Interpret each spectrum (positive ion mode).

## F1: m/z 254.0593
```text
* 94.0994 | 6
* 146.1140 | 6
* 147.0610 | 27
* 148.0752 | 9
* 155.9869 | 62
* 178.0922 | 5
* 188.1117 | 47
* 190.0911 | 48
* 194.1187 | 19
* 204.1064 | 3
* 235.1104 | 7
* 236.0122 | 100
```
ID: Composition C10H12N3O3S+; not identified further. This scan alone may not settle the call. Much of the strong signal is not assigned to this ion. Observed at 2.4 min.

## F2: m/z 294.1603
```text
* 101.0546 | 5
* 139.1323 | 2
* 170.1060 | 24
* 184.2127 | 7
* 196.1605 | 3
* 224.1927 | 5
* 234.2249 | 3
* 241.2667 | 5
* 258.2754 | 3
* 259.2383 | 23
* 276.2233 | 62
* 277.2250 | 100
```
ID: Composition C18H20N3O+; not identified further. This scan alone may not settle the call. Much of the strong signal is not assigned to this ion. Observed at 3.0 min.

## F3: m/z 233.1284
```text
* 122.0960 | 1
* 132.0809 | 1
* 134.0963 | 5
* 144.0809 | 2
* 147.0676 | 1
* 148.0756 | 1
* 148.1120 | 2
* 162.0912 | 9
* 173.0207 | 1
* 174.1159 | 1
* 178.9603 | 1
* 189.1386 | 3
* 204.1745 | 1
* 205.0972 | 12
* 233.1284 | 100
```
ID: Losses from the precursor: C2H4 to 205.0972, CO2 to 189.1386. Ranked ion formulas (unconfirmed): C13H17N2O2+ (score 0.89, explains 87%). Top candidate: [M+H]+ of C13H16N2O2. Under C13H17N2O2+: assigned ions: 205.0972 C11H13N2O2+, 189.1386 C12H17N2+, 162.0912 C10H12NO+, 148.1120 C10H14N+, 148.0756 C9H10NO+, 144.0809 C10H10N+, 134.0963 C9H12N+, 132.0809 C9H10N+, 122.0960 C8H12N+. Observed at 3.4 min.

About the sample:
Sample origin: Homo sapiens
Extract: modified Folch chloroform/methanol
Material: plasma
Method: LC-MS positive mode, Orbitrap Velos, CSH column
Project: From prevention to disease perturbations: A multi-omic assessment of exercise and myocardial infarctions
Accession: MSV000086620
